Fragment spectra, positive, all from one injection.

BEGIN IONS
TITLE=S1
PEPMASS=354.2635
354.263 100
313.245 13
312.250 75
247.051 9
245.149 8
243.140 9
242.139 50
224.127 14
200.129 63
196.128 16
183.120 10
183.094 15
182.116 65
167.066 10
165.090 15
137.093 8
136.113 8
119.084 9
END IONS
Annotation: The ion is C20H36NO4+. Confidence 0.97. Observed at 4.2 min.
Peak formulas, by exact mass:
m/z 354.263 C20H36NO4+ precursor
m/z 242.139 C12H20NO4+
m/z 224.127 C12H18NO3+
m/z 200.129 C10H18NO3+
m/z 182.116 C10H16NO2+
m/z 165.090 C10H13O2+

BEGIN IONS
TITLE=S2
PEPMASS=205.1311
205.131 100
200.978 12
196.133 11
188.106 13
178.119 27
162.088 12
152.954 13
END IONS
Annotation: Tentative composition C10H18N2NaO+. Observed at 4.3 min.

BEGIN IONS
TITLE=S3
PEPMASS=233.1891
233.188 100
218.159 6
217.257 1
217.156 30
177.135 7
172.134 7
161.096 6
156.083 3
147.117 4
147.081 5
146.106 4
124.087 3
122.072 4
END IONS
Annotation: The ion is C16H25O+. A better scan would help confirm this. Observed at 5.4 min.

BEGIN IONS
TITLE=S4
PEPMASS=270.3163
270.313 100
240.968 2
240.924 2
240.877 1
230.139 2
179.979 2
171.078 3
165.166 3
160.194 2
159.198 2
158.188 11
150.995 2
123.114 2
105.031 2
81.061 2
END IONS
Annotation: The ion is C18H40N+. A better scan would help confirm this. Observed at 4.3 min.

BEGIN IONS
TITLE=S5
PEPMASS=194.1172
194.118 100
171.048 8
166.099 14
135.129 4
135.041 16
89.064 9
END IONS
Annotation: Tentative composition C11H16NO2+. Observed at 4.4 min.

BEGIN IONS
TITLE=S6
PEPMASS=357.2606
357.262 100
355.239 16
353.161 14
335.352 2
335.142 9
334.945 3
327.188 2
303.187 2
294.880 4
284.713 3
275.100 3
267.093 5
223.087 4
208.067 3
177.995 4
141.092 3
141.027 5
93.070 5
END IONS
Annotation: Tentative composition C18H38NaO5+. This ion alone may not settle the call. Observed at 4.1 min.

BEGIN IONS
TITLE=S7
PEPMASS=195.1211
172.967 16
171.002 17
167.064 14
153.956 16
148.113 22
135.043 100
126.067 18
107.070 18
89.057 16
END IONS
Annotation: Tentative composition C11H16NO2+. What was isolated is the M+1 isotope of that ion. Observed at 5.1 min.

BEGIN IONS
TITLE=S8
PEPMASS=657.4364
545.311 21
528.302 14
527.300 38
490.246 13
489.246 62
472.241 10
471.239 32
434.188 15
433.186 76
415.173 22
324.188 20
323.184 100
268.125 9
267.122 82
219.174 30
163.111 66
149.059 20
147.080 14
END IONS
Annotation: [M+H]+ of C39H60O8; best candidate, uncertain: CC(C)(C)c1cc(CCC(=O)OCC(CO)(CO)COC(=O)CCc2cc(C(C)(C)C)c(O)c(C(C)(C)C)c2)cc(C(C)(C)C)c1O. Class: Benzene and substituted derivatives. Confidence 0.62. Observed at 5.9 min.
Peak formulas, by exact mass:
m/z 545.311 C31H45O8+
m/z 527.300 C31H43O7+
m/z 489.246 C27H37O8+
m/z 471.239 C27H35O7+
m/z 433.186 C23H29O8+
m/z 415.173 C23H27O7+
m/z 323.184 C18H27O5+
m/z 267.122 C14H19O5+
m/z 219.174 C15H23O+
m/z 163.111 C11H15O+
m/z 149.059 C9H9O2+
m/z 147.080 C10H11O+
Ranked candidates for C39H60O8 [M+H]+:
0.62 CC(C)(C)c1cc(CCC(=O)OCC(CO)(CO)COC(=O)CCc2cc(C(C)(C)C)c(O)c(C(C)(C)C)c2)cc(C(C)(C)C)c1O
0.07 CC(C)(C)c1cc(CCC(=O)OCC(C)(COC(=O)CCc2cc(C(C)(C)C)c(O)c(C(C)(C)C)c2)C(O)O)cc(C(C)(C)C)c1O
0.31 none of these

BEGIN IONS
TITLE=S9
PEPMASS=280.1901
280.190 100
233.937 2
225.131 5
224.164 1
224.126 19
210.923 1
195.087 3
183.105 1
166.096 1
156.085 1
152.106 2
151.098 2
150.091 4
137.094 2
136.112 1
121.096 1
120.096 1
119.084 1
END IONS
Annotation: The ion is C16H26NO3+. A better scan would help confirm this. Observed at 4.3 min.

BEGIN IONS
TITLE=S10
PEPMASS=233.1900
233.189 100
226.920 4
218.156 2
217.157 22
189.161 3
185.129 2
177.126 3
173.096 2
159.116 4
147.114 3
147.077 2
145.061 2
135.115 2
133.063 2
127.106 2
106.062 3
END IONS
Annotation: C16H25O+; most likely C16H24O as [M+H]+. No structure assigned. Observed at 5.4 min.

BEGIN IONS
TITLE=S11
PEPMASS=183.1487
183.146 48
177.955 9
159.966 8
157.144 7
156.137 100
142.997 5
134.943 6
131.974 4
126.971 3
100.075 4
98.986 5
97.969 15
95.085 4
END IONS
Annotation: C10H19N2O+; most likely C10H18N2O as [M+H]+. No structure assigned. A better scan would help confirm this. Confidence 0.86. Observed at 3.9 min.
Peak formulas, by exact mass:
m/z 156.137 C9H18NO+ loss of HCN
m/z 100.075 C5H10NO+ loss of C5H9N

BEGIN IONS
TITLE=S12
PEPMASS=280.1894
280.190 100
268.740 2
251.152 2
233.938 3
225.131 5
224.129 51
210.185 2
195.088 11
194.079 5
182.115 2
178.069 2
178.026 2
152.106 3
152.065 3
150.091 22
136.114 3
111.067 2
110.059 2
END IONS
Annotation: The ion is C16H26NO3+. A better scan would help confirm this. Observed at 4.3 min.

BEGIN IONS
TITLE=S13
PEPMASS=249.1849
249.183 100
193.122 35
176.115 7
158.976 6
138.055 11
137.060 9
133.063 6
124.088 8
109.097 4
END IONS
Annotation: Likely 3',5'-Bis(tert-butyl)-4'-hydroxyacetophenone, CC(=O)c1cc(C(C)(C)C)c(O)c(C(C)(C)C)c1 (C16H24O2, [M+H]+). A better scan would help confirm this. Confidence 0.80. Observed at 4.5 min.
Peak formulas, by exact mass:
m/z 249.183 C16H25O2+ precursor
m/z 193.122 C12H17O2+ (piece *c1cc(C(C)=O)cc(C(C)(C)C)c1O)
m/z 137.060 C8H9O2+
Ranked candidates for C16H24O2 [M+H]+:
0.80 3',5'-Bis(tert-butyl)-4'-hydroxyacetophenone, CC(=O)c1cc(C(C)(C)C)c(O)c(C(C)(C)C)c1
0.03 1-(3,5-dibutyl-4-hydroxyphenyl)ethanone, CCCCc1cc(C(C)=O)cc(CCCC)c1O
0.17 none of these

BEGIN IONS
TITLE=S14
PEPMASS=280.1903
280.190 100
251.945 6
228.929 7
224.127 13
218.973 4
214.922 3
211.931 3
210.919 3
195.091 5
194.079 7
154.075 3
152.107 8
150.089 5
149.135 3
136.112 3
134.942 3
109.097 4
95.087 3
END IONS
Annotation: C16H26NO3+; most likely C16H25NO3 as [M+H]+. No structure assigned. Observed at 4.3 min.

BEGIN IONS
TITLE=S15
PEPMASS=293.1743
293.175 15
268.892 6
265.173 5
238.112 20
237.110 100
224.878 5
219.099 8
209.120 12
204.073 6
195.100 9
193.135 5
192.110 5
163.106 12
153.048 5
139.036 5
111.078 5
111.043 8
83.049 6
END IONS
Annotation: Tentative composition C17H25O4+. A better scan would help confirm this. Observed at 4.5 min.

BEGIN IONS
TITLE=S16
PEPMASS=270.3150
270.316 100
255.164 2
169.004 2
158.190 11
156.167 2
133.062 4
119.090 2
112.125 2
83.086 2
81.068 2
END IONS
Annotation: Tentative composition C18H40N+. Class: Organonitrogen compounds. Confidence 0.87. Observed at 4.3 min.
Peak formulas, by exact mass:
m/z 270.316 C18H40N+ precursor
m/z 158.190 C10H24N+
m/z 83.086 C6H11+

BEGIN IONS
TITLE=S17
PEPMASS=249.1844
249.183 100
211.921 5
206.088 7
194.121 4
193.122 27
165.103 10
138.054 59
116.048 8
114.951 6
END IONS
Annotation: Tentative composition C16H25O2+. A better scan would help confirm this. Observed at 4.5 min.

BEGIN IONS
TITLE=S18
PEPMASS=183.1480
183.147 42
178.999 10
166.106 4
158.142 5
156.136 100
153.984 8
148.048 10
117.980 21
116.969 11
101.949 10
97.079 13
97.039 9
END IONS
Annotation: Tentative composition C10H19N2O+. A better scan would help confirm this. Some main peaks are unassigned, so the spectrum may be mixed. Observed at 4.5 min.

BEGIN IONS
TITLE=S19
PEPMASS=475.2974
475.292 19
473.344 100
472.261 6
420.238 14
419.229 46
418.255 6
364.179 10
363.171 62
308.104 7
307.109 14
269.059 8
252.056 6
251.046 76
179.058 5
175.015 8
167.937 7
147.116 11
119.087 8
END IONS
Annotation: C28H44O4P+; most likely C28H43O4P as [M+H]+. No structure assigned. A better scan would help confirm this. Confidence 0.80. Observed at 4.7 min.
Peak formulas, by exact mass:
m/z 475.292 C28H44O4P+ precursor
m/z 364.179 C20H29O4P+•
m/z 363.171 C20H28O4P+
m/z 307.109 C16H20O4P+
m/z 251.046 C12H12O4P+
m/z 175.015 C6H8O4P+
m/z 147.116 C11H15+
Ranked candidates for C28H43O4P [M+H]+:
0.30 bis(2,4-ditert-butylphenyl) hydrogen phosphate, CC(C)(C)c1ccc(OP(=O)(O)Oc2ccc(C(C)(C)C)cc2C(C)(C)C)c(C(C)(C)C)c1
0.06 bis(2,6-ditert-butylphenyl) hydrogen phosphate, CC(C)(C)c1cccc(C(C)(C)C)c1OP(=O)(O)Oc1c(C(C)(C)C)cccc1C(C)(C)C
0.03 CC(C)(C)CC(C)(C)c1ccc(OP(=O)(O)Oc2ccc(C(C)(C)CC(C)(C)C)cc2)cc1
0.03 bis(3,5-ditert-butylphenyl) hydrogen phosphate, CC(C)(C)c1cc(OP(=O)(O)Oc2cc(C(C)(C)C)cc(C(C)(C)C)c2)cc(C(C)(C)C)c1
0.58 none of these

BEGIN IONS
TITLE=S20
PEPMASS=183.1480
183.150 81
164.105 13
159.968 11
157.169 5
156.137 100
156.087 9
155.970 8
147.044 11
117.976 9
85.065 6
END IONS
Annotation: C10H19N2O+; most likely C10H18N2O as [M+H]+. No structure assigned. A better scan would help confirm this. Confidence 0.75. Observed at 4.4 min.
Peak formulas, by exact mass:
m/z 183.150 C10H19N2O+ precursor
m/z 156.137 C9H18NO+ loss of HCN
m/z 85.065 C5H9O+ loss of C5H10N2

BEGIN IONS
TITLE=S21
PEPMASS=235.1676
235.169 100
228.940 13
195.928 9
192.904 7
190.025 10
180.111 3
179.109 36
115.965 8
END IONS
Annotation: The ion is C15H23O2+. A better scan would help confirm this. Observed at 4.6 min.

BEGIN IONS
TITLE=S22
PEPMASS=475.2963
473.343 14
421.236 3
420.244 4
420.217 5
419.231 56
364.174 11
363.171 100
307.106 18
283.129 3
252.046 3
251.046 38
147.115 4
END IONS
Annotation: C28H44O4P+; most likely C28H43O4P as [M+H]+. No structure assigned. A better scan would help confirm this. Confidence 0.81. Observed at 4.7 min.
Peak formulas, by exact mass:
m/z 419.231 C24H36O4P+ loss of C4H8
m/z 363.171 C20H28O4P+
m/z 251.046 C12H12O4P+
Ranked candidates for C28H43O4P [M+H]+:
0.30 bis(2,4-ditert-butylphenyl) hydrogen phosphate, CC(C)(C)c1ccc(OP(=O)(O)Oc2ccc(C(C)(C)C)cc2C(C)(C)C)c(C(C)(C)C)c1
0.06 bis(2,6-ditert-butylphenyl) hydrogen phosphate, CC(C)(C)c1cccc(C(C)(C)C)c1OP(=O)(O)Oc1c(C(C)(C)C)cccc1C(C)(C)C
0.03 CC(C)(C)CC(C)(C)c1ccc(OP(=O)(O)Oc2ccc(C(C)(C)CC(C)(C)C)cc2)cc1
0.03 bis(3,5-ditert-butylphenyl) hydrogen phosphate, CC(C)(C)c1cc(OP(=O)(O)Oc2cc(C(C)(C)C)cc(C(C)(C)C)c2)cc(C(C)(C)C)c1
0.58 none of these

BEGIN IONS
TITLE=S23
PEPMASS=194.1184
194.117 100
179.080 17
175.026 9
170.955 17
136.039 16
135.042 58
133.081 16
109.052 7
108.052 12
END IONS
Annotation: The ion is C11H16NO2+. A better scan would help confirm this. Observed at 4.5 min.

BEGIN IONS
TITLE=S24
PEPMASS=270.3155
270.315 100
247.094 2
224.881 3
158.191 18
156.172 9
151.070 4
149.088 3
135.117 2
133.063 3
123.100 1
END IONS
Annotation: The ion is C18H40N+. Observed at 4.3 min.

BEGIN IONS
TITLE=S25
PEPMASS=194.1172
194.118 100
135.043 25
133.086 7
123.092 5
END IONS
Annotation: The ion is C11H16NO2+. A better scan would help confirm this. Observed at 5.2 min.

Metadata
Mass spectrometer: maXis
Study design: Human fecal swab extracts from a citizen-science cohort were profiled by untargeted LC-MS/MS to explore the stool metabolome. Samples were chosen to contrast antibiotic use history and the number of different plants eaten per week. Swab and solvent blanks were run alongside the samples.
Run type: blank
Study: AMG 500 09202016
Accession: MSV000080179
